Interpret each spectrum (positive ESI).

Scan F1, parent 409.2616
81.070:20[C6H9+] 83.049:19[C5H7O+] 85.065:14[C5H9O+] 93.070:25[C7H9+] 95.049:17[C6H7O+] 95.085:20[C7H11+] 97.065:17[C6H9O+] 99.044:28[C5H7O2+] 105.070:16[C8H9+] 107.086:24[C8H11+] 109.065:26[C7H9O+] 109.101:19[C8H13+] 111.081:19[C7H11O+] 119.086:21[C9H11+] 123.080:31 125.096:33 127.112:20[C8H15O+] 133.101:16 135.080:18 137.096:16[C9H13O+] 149.096:19 153.091:18[C9H13O2+] 161.096:13[C11H13O+] 163.112:15[C11H15O+] 293.172:22 335.219:15 391.250:14[C23H35O5+ loss of H2O] 409.257:100[C23H37O6+ precursor]
Result: Ion formula probably C23H37O6+. May be an in-source fragment. Eluted at 4.4 min.

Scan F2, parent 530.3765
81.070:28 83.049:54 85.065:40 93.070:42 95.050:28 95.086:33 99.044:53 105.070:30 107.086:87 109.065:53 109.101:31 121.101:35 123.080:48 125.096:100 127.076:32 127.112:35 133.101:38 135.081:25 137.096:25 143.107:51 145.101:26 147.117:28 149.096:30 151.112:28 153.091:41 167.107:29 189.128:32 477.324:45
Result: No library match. Candidate ion formulas, none certain: C32H53NO3P+ 0.70. If C32H53NO3P+: fragment formulas: 147.117 C11H15+, 145.101 C11H13+, 109.101 C8H13+, 107.086 C8H11+, 105.070 C8H9+, 95.086 C7H11+, 93.070 C7H9+, 81.070 C6H9+. Eluted at 4.6 min.

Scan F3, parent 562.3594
79.054:29[C6H7+] 81.070:38[C6H9+] 83.049:100[C5H7O+] 85.065:30[C5H9O+] 91.054:23[C7H7+] 93.070:27[C7H9+] 95.049:33[C6H7O+] 95.085:34[C7H11+] 97.065:25[C6H9O+] 99.044:42[C5H7O2+] 105.070:31[C8H9+] 107.086:63[C8H11+] 109.065:85[C7H9O+] 109.101:24[C8H13+] 111.080:23[C7H11O+] 121.065:19[C8H9O+] 121.101:22 123.080:28 125.096:57 127.075:46[C7H11O2+] 131.086:22[C10H11+] 133.101:23 135.081:26 139.075:22[C8H11O2+] 149.096:20 153.091:25[C9H13O2+] 227.129:19[C12H19O4+] 527.319:27[C28H47O9+ loss of H2O + NH3]
Result: Ion formula probably C28H52NO10+. A better scan would help confirm this. Eluted at 4.6 min.

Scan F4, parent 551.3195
81.070:6[C6H9+] 93.070:5[C7H9+] 95.049:5[C6H7O+] 99.044:5[C5H7O2+] 107.086:6[C8H11+] 109.065:7[C7H9O+] 123.042:5[C5H8NaO2+] 125.096:7 149.096:5 165.090:6 191.105:8[C10H16NaO2+] 193.120:6[C10H18NaO2+] 207.100:6[C10H16NaO3+] 249.147:5[C13H22NaO3+] 251.126:14[C12H20NaO4+] 265.142:8[C13H22NaO4+] 293.172:7[C15H26NaO4+] 309.168:9[C15H26NaO5+] 335.183:39[C17H28NaO5+] 349.201:10[C20H29O5+] 377.193:6[C19H30NaO6+] 393.224:9[C20H34NaO6+] 409.220:7[C20H34NaO7+] 435.232:8 451.267:7[C23H40NaO7+] 493.277:5[C25H42NaO8+ loss of C3H6O] 533.309:10[C28H46NaO8+ loss of H2O] 551.319:100[C28H48NaO9+ precursor]
Result: Ion formula probably C28H48NaO9+. Eluted at 4.5 min.

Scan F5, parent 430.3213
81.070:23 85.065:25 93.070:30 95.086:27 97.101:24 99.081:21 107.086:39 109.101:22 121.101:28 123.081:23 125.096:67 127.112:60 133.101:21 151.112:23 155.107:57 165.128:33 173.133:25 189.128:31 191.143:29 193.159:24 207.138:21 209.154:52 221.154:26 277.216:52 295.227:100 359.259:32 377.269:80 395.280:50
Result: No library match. No confident formula. Low-mass fragments fit 173.133 C13H17+, 165.128 C11H17O+, 155.107 C9H15O2+, 151.112 C10H15O+, 127.112 C8H15O+, 109.101 C8H13+, 107.086 C8H11+, 99.081 C6H11O+, 97.101 C7H13+, 95.086 C7H11+, 93.070 C7H9+, 85.065 C5H9O+, 81.070 C6H9+. Eluted at 4.6 min.

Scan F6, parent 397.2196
79.054:20[C6H7+] 81.070:39[C6H9+] 83.086:25[C6H11+] 93.070:20[C7H9+] 95.086:28[C7H11+] 97.101:58[C7H13+] 105.070:13[C8H9+] 107.086:41[C8H11+] 109.065:13[C7H9O+] 109.101:21[C8H13+] 111.081:17[C7H11O+] 119.086:14[C9H11+] 121.101:13 123.080:33 125.060:13[C7H9O2+] 125.096:100 127.112:14[C8H15O+] 133.102:14 135.081:19 149.096:15 153.091:21[C9H13O2+] 163.112:13[C11H15O+] 169.086:17[C9H13O3+] 171.102:16[C9H15O3+] 189.112:53[C9H17O4+] 227.129:36[C12H19O4+] 245.138:18[C12H21O5+] 397.220:76[C19H34NaO7+ precursor]
Result: Ion formula probably C19H34NaO7+. This ion alone may not settle the call. Eluted at 4.4 min.

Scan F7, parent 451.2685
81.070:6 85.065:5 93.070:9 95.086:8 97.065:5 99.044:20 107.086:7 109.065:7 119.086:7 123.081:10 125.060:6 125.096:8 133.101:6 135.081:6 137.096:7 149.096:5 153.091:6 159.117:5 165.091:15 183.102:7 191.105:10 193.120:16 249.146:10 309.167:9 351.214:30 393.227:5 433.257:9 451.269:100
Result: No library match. Candidate ion formulas, none certain: C23H40NaO7+ 0.25. Precursor loses H2O to 433.257. Low-mass fragments fit 159.117 C12H15+, 137.096 C9H13O+, 125.060 C7H9O2+, 119.086 C9H11+, 109.065 C7H9O+, 107.086 C8H11+, 99.044 C5H7O2+, 97.065 C6H9O+, 95.086 C7H11+, 93.070 C7H9+, 85.065 C5H9O+, 81.070 C6H9+. Eluted at 4.4 min.

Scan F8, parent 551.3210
81.070:4[C6H9+] 93.070:5[C7H9+] 95.049:4[C6H7O+] 97.065:4[C6H9O+] 99.044:6[C5H7O2+] 107.086:7[C8H11+] 109.065:5[C7H9O+] 111.081:5[C7H11O+] 123.042:7[C5H8NaO2+] 123.080:4 125.096:7 149.096:4 151.074:6 165.090:6 191.105:9[C10H16NaO2+] 193.121:6[C10H18NaO2+] 251.126:20[C12H20NaO4+] 265.142:5[C13H22NaO4+] 291.157:6[C15H24NaO4+] 335.183:100[C17H28NaO5+] 349.199:14[C18H30NaO5+] 377.193:18[C19H30NaO6+] 393.226:16 435.233:8 451.267:5[C23H40NaO7+] 493.279:5 533.308:9[C28H46NaO8+ loss of H2O] 551.321:77[C28H48NaO9+ precursor]
Result: Ion formula probably C28H48NaO9+. Eluted at 4.6 min.

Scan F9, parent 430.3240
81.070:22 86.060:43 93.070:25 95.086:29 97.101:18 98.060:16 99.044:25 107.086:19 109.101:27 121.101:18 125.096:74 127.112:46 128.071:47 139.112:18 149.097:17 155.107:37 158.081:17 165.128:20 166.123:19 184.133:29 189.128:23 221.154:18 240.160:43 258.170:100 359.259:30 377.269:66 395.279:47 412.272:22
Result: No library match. No confident formula. Low-mass fragments fit 166.123 C10H16NO+, 165.128 C11H17O+, 128.071 C6H10NO2+, 127.112 C8H15O+, 109.101 C8H13+, 107.086 C8H11+, 99.044 C5H7O2+, 98.060 C5H8NO+, 97.101 C7H13+, 95.086 C7H11+, 93.070 C7H9+, 86.060 C4H8NO+, 81.070 C6H9+. Eluted at 4.5 min.

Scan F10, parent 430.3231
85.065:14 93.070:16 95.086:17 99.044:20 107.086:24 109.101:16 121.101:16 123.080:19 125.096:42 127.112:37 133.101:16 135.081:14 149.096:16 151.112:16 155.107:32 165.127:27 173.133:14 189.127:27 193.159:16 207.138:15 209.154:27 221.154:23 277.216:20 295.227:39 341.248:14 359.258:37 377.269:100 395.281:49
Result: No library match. No confident formula. Low-mass fragments fit 173.133 C13H17+, 155.107 C9H15O2+, 151.112 C10H15O+, 109.101 C8H13+, 107.086 C8H11+, 99.044 C5H7O2+, 95.086 C7H11+, 93.070 C7H9+, 85.065 C5H9O+. Eluted at 4.4 min.

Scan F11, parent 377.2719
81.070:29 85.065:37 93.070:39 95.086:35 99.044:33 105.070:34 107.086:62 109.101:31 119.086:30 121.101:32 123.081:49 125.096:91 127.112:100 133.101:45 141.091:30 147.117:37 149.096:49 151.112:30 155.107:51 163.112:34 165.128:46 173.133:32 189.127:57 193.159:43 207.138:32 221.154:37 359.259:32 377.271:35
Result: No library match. Candidate ion formulas, none certain: C20H41O4S+ 0.88. The first would be C20H40O4S as [M+H]+. If C20H41O4S+: main product ions: 207.138 C13H19O2+, 193.159 C13H21O+, 189.127 C13H17O+, 173.133 C13H17+, 165.128 C11H17O+, 163.112 C11H15O+, 155.107 C9H15O2+, 151.112 C10H15O+, 147.117 C11H15+, 141.091 C8H13O2+, 127.112 C8H15O+, 119.086 C9H11+, 109.101 C8H13+, 107.086 C8H11+, 105.070 C8H9+, 99.044 C5H7O2+, 95.086 C7H11+, 93.070 C7H9+, 85.065 C5H9O+, 81.070 C6H9+. Eluted at 4.5 min.

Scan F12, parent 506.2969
79.055:5[C6H7+] 81.070:5[C6H9+] 83.086:5[C6H11+] 93.070:7[C7H9+] 95.086:3 97.101:16[C7H13+] 107.086:11[C8H11+] 109.101:6[C8H13+] 111.044:4[C6H7O2+] 119.086:4 121.101:20 125.096:31 135.081:5 135.117:9[C10H15+] 139.112:12[C9H15O+] 145.101:7[C11H13+] 163.112:19[C11H15O+] 171.102:8[C9H15O3+] 181.122:13[C11H17O2+] 189.112:27[C9H17O4+] 191.107:8[C12H15O2+] 209.117:4[C12H17O3+] 227.128:100[C12H19O4+] 245.139:69[C12H21O5+] 283.154:6[C15H23O5+] 301.165:14[C15H25O6+] 453.250:8[C24H37O8+ loss of 2 H2O + NH3] 471.259:41[C24H39O9+ loss of H2O + NH3]
Result: Ion formula probably C24H44NO10+. Eluted at 4.4 min.

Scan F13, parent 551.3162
95.049:4[C6H7O+] 99.044:4[C5H7O2+] 107.086:7[C8H11+] 109.065:4[C7H9O+] 109.102:4[C8H13+] 121.101:5 123.042:4[C5H8NaO2+] 125.096:7 165.090:6 167.069:4[C7H12NaO3+] 191.105:12[C10H16NaO2+] 193.121:7 207.100:5[C10H16NaO3+] 249.147:9[C13H22NaO3+] 251.125:5[C12H20NaO4+] 307.189:5[C16H28NaO4+] 309.169:7[C17H25O5+] 327.122:7 335.183:34[C17H28NaO5+] 349.198:8[C18H30NaO5+] 351.178:5[C17H28NaO6+] 359.149:6 393.226:8 409.221:6 435.232:11 493.280:6 533.307:12[C28H46NaO8+ loss of H2O] 551.319:100[C28H48NaO9+ precursor]
Result: Ion formula probably C28H48NaO9+. Eluted at 4.4 min.

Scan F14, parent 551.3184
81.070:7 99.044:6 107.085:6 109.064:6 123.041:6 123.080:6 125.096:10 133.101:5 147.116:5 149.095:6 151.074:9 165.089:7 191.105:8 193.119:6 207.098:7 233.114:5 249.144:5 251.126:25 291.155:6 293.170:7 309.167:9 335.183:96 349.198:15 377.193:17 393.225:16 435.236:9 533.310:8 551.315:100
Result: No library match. No confident formula. Low-mass fragments fit 147.116 C11H15+, 107.085 C8H11+, 81.070 C6H9+. Eluted at 4.5 min.

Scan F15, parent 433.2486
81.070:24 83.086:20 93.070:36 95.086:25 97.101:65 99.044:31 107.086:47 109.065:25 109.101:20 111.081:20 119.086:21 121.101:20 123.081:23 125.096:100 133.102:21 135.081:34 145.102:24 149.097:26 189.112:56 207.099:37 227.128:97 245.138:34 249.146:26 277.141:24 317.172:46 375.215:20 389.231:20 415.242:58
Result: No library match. No confident formula. Low-mass fragments fit 145.102 C11H13+, 119.086 C9H11+, 111.081 C7H11O+, 109.101 C8H13+, 109.065 C7H9O+, 107.086 C8H11+, 99.044 C5H7O2+, 97.101 C7H13+, 95.086 C7H11+, 93.070 C7H9+, 83.086 C6H11+, 81.070 C6H9+. Eluted at 4.4 min.

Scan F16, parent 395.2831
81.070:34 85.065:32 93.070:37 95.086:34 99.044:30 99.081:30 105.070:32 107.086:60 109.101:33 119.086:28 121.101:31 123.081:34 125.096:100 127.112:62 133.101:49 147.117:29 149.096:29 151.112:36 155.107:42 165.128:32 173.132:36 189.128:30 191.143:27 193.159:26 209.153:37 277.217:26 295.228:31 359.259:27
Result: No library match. Candidate ion formulas, none certain: C20H43O5S+ 0.59. The first would be C20H42O5S as [M+H]+. If C20H43O5S+: fragment formulas: 295.228 C18H31O3+, 277.217 C18H29O2+, 209.153 C13H21O2+, 193.159 C13H21O+, 191.143 C13H19O+, 189.128 C13H17O+, 173.132 C13H17+, 165.128 C11H17O+, 155.107 C9H15O2+, 151.112 C10H15O+, 147.117 C11H15+, 127.112 C8H15O+, 119.086 C9H11+, 109.101 C8H13+, 107.086 C8H11+, 105.070 C8H9+, 99.081 C6H11O+, 99.044 C5H7O2+, 95.086 C7H11+, 93.070 C7H9+, 85.065 C5H9O+, 81.070 C6H9+. Eluted at 4.6 min.

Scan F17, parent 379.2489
81.070:7[C6H9+] 93.070:11[C7H9+] 95.086:9[C7H11+] 107.086:12[C8H11+] 109.065:9[C7H9O+] 109.101:8[C8H13+] 111.081:15[C7H11O+] 119.086:8[C9H11+] 121.101:9 125.096:20 127.112:14[C8H15O+] 133.101:11 139.075:12[C8H11O2+] 141.091:14[C8H13O2+] 145.101:8[C11H13+] 147.117:8[C11H15+] 149.096:7 151.112:18[C10H15O+] 153.091:12[C9H13O2+] 163.112:8[C11H15O+] 167.107:11[C10H15O2+] 209.117:9[C12H17O3+] 223.133:8[C13H19O3+] 251.126:17 333.168:10 343.227:7[C22H31O3+ loss of 2 H2O] 361.237:11[C22H33O4+ loss of H2O] 379.247:100[C22H35O5+ precursor]
Result: Likely formula C22H34O5 ([M+H]+, ion C22H35O5+). Eluted at 4.3 min.

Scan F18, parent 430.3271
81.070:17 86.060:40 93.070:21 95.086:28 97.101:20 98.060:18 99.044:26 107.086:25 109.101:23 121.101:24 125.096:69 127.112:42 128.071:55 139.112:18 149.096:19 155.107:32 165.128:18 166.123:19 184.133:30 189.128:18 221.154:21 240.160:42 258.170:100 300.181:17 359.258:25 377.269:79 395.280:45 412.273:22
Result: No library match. Candidate ion formulas, none certain: C22H44N3O5+ 0.11. Low-mass fragments fit 166.123 C10H16NO+, 165.128 C11H17O+, 155.107 C9H15O2+, 139.112 C9H15O+, 128.071 C6H10NO2+, 127.112 C8H15O+, 109.101 C8H13+, 107.086 C8H11+, 99.044 C5H7O2+, 98.060 C5H8NO+, 97.101 C7H13+, 95.086 C7H11+, 93.070 C7H9+, 86.060 C4H8NO+, 81.070 C6H9+. Eluted at 4.5 min.

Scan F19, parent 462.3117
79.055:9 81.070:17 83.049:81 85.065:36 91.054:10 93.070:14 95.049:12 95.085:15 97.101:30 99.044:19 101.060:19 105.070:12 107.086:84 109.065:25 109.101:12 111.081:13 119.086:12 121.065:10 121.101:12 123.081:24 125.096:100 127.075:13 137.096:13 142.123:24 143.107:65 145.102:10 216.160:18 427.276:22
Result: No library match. Candidate ion formulas, none certain: C29H40N3O2+ 0.43. Precursor loses H2O + NH3 to 427.276. Low-mass fragments fit 145.102 C11H13+, 143.107 C8H15O2+, 137.096 C9H13O+, 121.065 C8H9O+, 119.086 C9H11+, 111.081 C7H11O+, 109.101 C8H13+, 109.065 C7H9O+, 107.086 C8H11+, 105.070 C8H9+, 97.101 C7H13+, 95.085 C7H11+, 95.049 C6H7O+, 93.070 C7H9+, 91.054 C7H7+, 85.065 C5H9O+, 83.049 C5H7O+, 81.070 C6H9+, 79.055 C6H7+. Eluted at 4.4 min.

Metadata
Species named by the depositors: Homo sapiens
Mass spectrometer: Q Exactive
Run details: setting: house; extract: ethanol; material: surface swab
Data set: Homechem LCMS data
Repository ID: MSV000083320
